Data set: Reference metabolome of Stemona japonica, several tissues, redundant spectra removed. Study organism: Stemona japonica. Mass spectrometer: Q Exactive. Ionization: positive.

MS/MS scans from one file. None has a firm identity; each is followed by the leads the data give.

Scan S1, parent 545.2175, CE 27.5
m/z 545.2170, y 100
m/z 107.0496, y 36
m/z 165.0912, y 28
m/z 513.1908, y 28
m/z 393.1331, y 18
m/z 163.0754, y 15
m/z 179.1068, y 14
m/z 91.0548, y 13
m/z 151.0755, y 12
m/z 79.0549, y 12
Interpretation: Ion formula probably C32H33O8+.
Annotated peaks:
- 79.0549: C6H7+
- 91.0548: C7H7+
- 107.0496: C7H7O+
- 151.0755: C9H11O2+
- 163.0754: C10H11O2+
- 165.0912: C10H13O2+
- 179.1068: C11H15O2+
- 393.1331: C23H21O6+
- 513.1908: C31H29O7+ loss of CH4O
- 545.2170: C32H33O8+ (precursor)

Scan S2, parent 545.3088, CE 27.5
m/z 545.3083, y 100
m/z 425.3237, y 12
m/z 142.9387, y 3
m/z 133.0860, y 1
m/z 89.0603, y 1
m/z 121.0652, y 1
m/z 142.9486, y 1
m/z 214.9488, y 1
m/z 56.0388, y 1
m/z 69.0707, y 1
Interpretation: Low-mass fragments fit 133.0860 C6H13O3+, 121.0652 C8H9O+, 89.0603 C4H9O2+.

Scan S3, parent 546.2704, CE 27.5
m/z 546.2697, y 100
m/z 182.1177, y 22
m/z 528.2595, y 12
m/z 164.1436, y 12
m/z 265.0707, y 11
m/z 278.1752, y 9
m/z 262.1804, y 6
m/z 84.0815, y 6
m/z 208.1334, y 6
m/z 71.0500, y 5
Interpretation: Ion formula probably C29H40NO9+.
Annotated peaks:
- 71.0500: C4H7O+
- 84.0815: C5H10N+
- 164.1436: C11H18N+
- 182.1177: C10H16NO2+
- 208.1334: C12H18NO2+
- 262.1804: C16H24NO2+
- 265.0707: C13H13O6+
- 278.1752: C16H24NO3+
- 528.2595: C29H38NO8+ loss of H2O
- 546.2697: C29H40NO9+ (precursor)

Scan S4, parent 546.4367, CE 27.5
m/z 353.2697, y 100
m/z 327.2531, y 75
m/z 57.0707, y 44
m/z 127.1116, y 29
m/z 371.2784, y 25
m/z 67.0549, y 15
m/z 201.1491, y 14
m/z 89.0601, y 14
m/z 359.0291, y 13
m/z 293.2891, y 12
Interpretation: Ion formula probably C30H60NO7+.
Annotated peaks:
- 57.0707: C4H9+
- 67.0549: C5H7+
- 127.1116: C8H15O+
- 201.1491: C11H21O3+
- 327.2531: C19H35O4+
- 371.2784: C21H39O5+

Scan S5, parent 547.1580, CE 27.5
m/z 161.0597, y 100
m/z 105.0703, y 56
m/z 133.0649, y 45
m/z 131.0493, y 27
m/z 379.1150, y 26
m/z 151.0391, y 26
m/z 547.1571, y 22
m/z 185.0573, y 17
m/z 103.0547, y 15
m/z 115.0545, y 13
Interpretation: Low-mass fragments fit 115.0545 C9H7+, 105.0703 C8H9+, 103.0547 C8H7+.

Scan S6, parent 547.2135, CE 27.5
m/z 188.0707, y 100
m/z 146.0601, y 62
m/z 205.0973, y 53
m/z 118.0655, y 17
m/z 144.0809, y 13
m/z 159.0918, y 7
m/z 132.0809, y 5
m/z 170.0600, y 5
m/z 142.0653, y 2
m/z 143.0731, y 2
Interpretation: Tentative formulas, best first: C23H35N2O13+, score 0.80. Assuming C23H35N2O13+: peaks explained: 205.0973 C11H13N2O2+, 188.0707 C11H10NO2+, 170.0600 C11H8NO+, 159.0918 C10H11N2+, 146.0601 C9H8NO+, 144.0809 C10H10N+, 132.0809 C9H10N+, 118.0655 C8H8N+.

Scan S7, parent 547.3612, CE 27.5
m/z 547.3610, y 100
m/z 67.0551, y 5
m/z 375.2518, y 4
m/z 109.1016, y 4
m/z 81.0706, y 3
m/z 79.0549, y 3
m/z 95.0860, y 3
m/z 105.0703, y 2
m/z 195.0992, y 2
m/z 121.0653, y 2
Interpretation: Ion formula probably C30H52NaO7+. This spectrum alone may not be enough to confirm it.
Annotated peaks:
- 67.0551: C5H7+
- 79.0549: C6H7+
- 81.0706: C6H9+
- 95.0860: C7H11+
- 105.0703: C8H9+
- 109.1016: C8H13+
- 121.0653: C8H9O+
- 195.0992: C9H16NaO3+
- 547.3610: C30H52NaO7+ (precursor)

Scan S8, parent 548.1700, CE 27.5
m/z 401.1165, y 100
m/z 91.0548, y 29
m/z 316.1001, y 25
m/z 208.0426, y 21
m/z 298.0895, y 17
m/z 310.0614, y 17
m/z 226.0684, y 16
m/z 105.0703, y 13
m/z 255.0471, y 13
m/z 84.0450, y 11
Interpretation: Low-mass fragments fit 105.0703 C8H9+, 91.0548 C7H7+, 84.0450 C4H6NO+. Tentative formulas, best first: C25H30N3O9S+, score 0.22.

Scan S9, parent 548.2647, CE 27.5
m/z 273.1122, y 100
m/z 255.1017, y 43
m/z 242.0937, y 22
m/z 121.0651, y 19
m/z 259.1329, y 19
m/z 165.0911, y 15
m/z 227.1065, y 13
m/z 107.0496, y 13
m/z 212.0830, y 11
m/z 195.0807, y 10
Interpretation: Tentative formulas, best first: C32H38NO7+, score 0.85; C24H42N3O9S+, score 0.08. Assuming C32H38NO7+: fragments: 273.1122 C16H17O4+, 259.1329 C16H19O3+, 255.1017 C16H15O3+, 227.1065 C15H15O2+, 195.0807 C14H11O+, 165.0911 C10H13O2+, 121.0651 C8H9O+, 107.0496 C7H7O+.

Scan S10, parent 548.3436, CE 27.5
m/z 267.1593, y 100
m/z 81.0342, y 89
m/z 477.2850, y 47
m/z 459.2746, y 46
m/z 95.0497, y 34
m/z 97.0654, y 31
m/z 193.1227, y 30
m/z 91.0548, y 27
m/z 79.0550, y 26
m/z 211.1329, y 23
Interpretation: Likely formula C27H46O10 ([M+NH4]+, ion C27H50NO10+).
Annotated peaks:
- 79.0550: C6H7+
- 81.0342: C5H5O+
- 91.0548: C7H7+
- 95.0497: C6H7O+
- 97.0654: C6H9O+
- 193.1227: C12H17O2+
- 211.1329: C12H19O3+
- 267.1593: C15H23O4+
- 459.2746: C27H39O6+ loss of H11NO4
- 477.2850: C27H41O7+ loss of H9NO3

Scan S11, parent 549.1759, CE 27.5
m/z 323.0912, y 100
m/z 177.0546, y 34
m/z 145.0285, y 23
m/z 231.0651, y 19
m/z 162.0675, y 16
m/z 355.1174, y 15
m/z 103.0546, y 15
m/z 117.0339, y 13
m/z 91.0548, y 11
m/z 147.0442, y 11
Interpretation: Likely formula C30H28O10 ([M+H]+, ion C30H29O10+).
Annotated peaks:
- 91.0548: C7H7+
- 103.0546: C8H7+
- 117.0339: C8H5O+
- 145.0285: C9H5O2+
- 147.0442: C9H7O2+
- 162.0675: C10H10O2+•
- 177.0546: C10H9O3+
- 231.0651: C13H11O4+
- 323.0912: C19H15O5+
- 355.1174: C20H19O6+

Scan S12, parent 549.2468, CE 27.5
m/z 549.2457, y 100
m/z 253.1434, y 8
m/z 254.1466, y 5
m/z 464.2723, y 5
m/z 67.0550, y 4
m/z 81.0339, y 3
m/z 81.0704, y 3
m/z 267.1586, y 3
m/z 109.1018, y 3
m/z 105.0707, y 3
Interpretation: Ion formula probably C30H38NaO8+.
Annotated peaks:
- 67.0550: C5H7+
- 81.0339: C5H5O+
- 81.0704: C6H9+
- 105.0707: C8H9+
- 109.1018: C8H13+
- 253.1434: C14H21O4+
- 267.1586: C15H23O4+
- 549.2457: C30H38NaO8+ (precursor)

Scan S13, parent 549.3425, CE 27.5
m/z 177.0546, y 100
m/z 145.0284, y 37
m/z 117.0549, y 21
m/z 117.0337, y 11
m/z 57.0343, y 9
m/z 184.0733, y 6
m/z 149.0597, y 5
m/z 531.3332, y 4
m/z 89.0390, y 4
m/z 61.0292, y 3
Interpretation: Likely formula C31H48O8 ([M+H]+, ion C31H49O8+).
Annotated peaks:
- 57.0343: C3H5O+
- 117.0337: C8H5O+
- 117.0549: C5H9O3+
- 145.0284: C9H5O2+
- 149.0597: C9H9O2+
- 177.0546: C10H9O3+

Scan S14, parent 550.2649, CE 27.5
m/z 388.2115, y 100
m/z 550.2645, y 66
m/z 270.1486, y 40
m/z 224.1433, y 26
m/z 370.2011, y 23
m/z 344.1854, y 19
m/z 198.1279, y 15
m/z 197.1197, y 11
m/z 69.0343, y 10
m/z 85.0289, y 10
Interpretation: Likely formula C28H39NO10 ([M+H]+, ion C28H40NO10+).
Annotated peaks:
- 69.0343: C4H5O+
- 85.0289: C4H5O2+
- 197.1197: C14H15N+•
- 198.1279: C14H16N+
- 224.1433: C16H18N+
- 270.1486: C17H20NO2+
- 344.1854: C20H26NO4+
- 370.2011: C22H28NO4+
- 388.2115: C22H30NO5+
- 550.2645: C28H40NO10+ (precursor)

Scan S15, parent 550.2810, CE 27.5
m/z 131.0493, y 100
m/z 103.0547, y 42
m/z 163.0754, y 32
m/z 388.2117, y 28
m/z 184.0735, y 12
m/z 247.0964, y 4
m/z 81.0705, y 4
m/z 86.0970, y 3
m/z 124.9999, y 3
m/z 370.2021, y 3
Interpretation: Low-mass fragments fit 103.0547 C8H7+. Tentative formulas, best first: C32H40NO7+, score 0.35.
